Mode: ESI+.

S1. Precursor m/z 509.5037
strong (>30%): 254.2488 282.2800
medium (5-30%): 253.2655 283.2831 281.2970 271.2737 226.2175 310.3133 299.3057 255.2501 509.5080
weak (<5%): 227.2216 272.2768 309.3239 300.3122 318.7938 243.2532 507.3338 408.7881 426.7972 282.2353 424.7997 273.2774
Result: Likely N-[2-(tetradecanoylamino)ethyl]hexadecanamide, CCCCCCCCCCCCCCCC(=O)NCCNC(=O)CCCCCCCCCCCCC or a close isomer (C32H64N2O2, [M+H]+). This scan alone may not settle the call. RT = 637 s.
Structure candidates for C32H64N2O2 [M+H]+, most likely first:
  N-[2-(tetradecanoylamino)ethyl]hexadecanamide, CCCCCCCCCCCCCCCC(=O)NCCNC(=O)CCCCCCCCCCCCC, p=0.74
  none of these, p=0.26

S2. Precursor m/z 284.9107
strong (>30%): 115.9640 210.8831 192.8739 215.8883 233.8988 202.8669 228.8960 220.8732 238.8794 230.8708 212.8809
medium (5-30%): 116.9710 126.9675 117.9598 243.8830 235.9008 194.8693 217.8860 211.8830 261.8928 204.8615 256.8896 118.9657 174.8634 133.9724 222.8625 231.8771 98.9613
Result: Likely inorganic or metal-containing ion. RT = 640 s

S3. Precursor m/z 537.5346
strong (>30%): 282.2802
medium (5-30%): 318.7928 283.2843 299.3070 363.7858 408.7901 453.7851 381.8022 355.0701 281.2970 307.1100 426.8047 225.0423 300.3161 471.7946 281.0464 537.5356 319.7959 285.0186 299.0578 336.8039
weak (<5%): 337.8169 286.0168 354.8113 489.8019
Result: Likely N-[2-(hexadecanoylamino)ethyl]hexadecanamide, CCCCCCCCCCCCCCCC(=O)NCCNC(=O)CCCCCCCCCCCCCCC or a close isomer (C34H68N2O2, [M+H]+). RT = 641 s

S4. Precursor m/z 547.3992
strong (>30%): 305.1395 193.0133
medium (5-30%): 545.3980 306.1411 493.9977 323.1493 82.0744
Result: C33H55O6+; most likely C33H54O6 as [M+H]+. No structure assigned. Likely class: Benzene and substituted derivatives. RT = 643 s.
Structure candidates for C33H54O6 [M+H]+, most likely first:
  Tris(2-ethylhexyl)trimellitate, CCCCC(CC)COC(=O)c1ccc(C(=O)OCC(CC)CCCC)c(C(=O)OCC(CC)CCCC)c1, p=0.27
  trioctyl benzene-1,2,4-tricarboxylate, CCCCCCCCOC(=O)c1ccc(C(=O)OCCCCCCCC)c(C(=O)OCCCCCCCC)c1, p=0.19
  tris(6-methylheptyl) benzene-1,2,4-tricarboxylate, CC(C)CCCCCOC(=O)c1ccc(C(=O)OCCCCCC(C)C)c(C(=O)OCCCCCC(C)C)c1, p=0.05
  trioctan-2-yl benzene-1,2,4-tricarboxylate, CCCCCCC(C)OC(=O)c1ccc(C(=O)OC(C)CCCCCC)c(C(=O)OC(C)CCCCCC)c1, p=0.04
  none of these, p=0.45

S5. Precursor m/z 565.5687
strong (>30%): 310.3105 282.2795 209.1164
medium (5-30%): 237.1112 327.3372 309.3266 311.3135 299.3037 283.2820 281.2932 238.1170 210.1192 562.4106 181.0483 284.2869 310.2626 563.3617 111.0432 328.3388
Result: Likely N-[2-(hexadecanoylamino)ethyl]octadecanamide, CCCCCCCCCCCCCCCCCC(=O)NCCNC(=O)CCCCCCCCCCCCCCC or a close isomer (C36H72N2O2, [M+H]+). RT = 656 s.
Structure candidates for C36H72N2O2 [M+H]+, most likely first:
  N-[2-(hexadecanoylamino)ethyl]octadecanamide, CCCCCCCCCCCCCCCCCC(=O)NCCNC(=O)CCCCCCCCCCCCCCC, p=0.79
  none of these, p=0.21

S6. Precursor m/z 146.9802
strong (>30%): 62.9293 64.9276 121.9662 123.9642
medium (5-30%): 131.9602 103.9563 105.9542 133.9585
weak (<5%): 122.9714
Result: Likely inorganic or metal-containing ion. RT = 671 s

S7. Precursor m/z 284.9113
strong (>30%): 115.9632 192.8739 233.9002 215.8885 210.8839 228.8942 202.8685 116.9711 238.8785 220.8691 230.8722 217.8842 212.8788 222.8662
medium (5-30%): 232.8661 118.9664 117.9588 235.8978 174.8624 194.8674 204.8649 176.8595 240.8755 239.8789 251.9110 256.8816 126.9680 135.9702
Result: Likely inorganic or metal-containing ion. RT = 671 s

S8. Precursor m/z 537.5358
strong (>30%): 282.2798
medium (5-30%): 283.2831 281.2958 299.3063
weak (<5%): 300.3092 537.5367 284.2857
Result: Fragments: 299.3063 C18H39N2O+, 282.2798 C18H36NO+, 281.2958 C18H37N2+. Tentatively N-[2-(hexadecanoylamino)ethyl]hexadecanamide, CCCCCCCCCCCCCCCC(=O)NCCNC(=O)CCCCCCCCCCCCCCC or a related isomer (C34H68N2O2, [M+H]+). RT = 687 s.
Structure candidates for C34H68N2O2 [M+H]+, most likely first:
  N-[2-(hexadecanoylamino)ethyl]hexadecanamide, CCCCCCCCCCCCCCCC(=O)NCCNC(=O)CCCCCCCCCCCCCCC, p=0.68
  none of these, p=0.32

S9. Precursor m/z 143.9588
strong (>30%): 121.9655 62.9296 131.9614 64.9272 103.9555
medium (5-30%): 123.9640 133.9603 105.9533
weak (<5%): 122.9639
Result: Likely inorganic or metal-containing ion. RT = 691 s

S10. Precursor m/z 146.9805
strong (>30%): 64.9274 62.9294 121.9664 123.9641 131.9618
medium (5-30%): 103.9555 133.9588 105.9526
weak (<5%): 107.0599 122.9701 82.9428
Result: Likely inorganic or metal-containing ion. RT = 703 s

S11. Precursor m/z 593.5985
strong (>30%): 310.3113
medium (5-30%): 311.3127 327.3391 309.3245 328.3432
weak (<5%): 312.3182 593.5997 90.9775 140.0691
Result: Tentative composition C38H77N2O2+. This spectrum alone may not be enough to confirm it. RT = 706 s.
Structure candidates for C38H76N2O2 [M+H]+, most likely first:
  CCCCCCCCCCCCCCCCCC(=O)NCCNC(=O)CCCCCCCCCCCCCCCCC, p=0.52
  N-(2-aminoethyl)-N-octadecanoyloctadecanamide, CCCCCCCCCCCCCCCCCC(=O)N(CCN)C(=O)CCCCCCCCCCCCCCCCC, p=0.03
  none of these, p=0.45

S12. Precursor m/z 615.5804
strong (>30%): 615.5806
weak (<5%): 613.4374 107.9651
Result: Likely inorganic or metal-containing ion. This scan alone may not settle the call. RT = 708 s

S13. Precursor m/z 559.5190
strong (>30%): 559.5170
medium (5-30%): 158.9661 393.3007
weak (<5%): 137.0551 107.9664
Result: Likely inorganic or metal-containing ion. This scan alone may not settle the call. RT = 718 s

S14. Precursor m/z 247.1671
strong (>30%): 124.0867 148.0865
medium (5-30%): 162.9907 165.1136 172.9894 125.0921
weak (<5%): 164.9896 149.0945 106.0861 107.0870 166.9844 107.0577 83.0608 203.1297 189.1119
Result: Tentative composition C12H19N6+. RT = 727 s

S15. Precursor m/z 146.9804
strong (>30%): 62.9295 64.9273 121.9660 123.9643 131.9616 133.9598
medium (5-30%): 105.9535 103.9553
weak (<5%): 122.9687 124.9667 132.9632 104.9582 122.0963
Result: Likely inorganic or metal-containing ion. RT = 728 s

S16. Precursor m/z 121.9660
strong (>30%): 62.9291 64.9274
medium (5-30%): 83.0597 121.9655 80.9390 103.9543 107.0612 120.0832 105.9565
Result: Likely inorganic or metal-containing ion. RT = 728 s

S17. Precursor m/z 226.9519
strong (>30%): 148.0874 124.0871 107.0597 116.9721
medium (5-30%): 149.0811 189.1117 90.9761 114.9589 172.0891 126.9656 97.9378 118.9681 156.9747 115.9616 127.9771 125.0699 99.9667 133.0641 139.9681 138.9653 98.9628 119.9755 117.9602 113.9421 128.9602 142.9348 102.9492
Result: Likely inorganic or metal-containing ion. This scan alone may not settle the call. RT = 730 s

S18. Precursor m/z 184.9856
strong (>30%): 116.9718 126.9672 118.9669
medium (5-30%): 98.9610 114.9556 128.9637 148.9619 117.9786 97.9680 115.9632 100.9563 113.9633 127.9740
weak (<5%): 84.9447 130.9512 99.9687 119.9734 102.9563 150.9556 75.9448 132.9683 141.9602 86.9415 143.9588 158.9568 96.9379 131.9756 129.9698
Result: Likely inorganic or metal-containing ion. RT = 733 s

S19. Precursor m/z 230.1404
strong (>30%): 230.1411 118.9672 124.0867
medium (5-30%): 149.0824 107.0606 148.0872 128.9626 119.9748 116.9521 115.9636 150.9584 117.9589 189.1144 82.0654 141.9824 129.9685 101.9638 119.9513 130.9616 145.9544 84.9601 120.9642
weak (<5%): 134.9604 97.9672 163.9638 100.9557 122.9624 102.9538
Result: Main product ions: 149.0824 C7H9N4+, 124.0867 C6H10N3+. Tentative composition C12H16N5+. RT = 734 s

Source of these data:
Organism or sample type: Acinonyx jubatus
Instrument: maXis
Preparation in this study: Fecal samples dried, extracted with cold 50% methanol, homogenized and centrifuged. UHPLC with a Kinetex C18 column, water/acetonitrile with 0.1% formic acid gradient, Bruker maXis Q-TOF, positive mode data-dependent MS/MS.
Treatment: beef-only diet
Method: C18 UHPLC, maXis Q-TOF, positive mode
Material: feces
Extract: 50% methanol
Title: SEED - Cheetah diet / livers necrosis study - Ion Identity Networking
